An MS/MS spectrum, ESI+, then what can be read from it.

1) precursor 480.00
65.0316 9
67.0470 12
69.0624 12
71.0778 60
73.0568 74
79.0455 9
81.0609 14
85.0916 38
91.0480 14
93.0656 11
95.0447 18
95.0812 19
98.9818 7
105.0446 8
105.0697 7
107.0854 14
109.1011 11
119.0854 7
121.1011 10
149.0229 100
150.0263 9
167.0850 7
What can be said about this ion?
Not annotated. tR 1147 s.

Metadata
Sample metadata: method: in-house method, reversed-phase LC-HRMS; run type: blank
MassIVE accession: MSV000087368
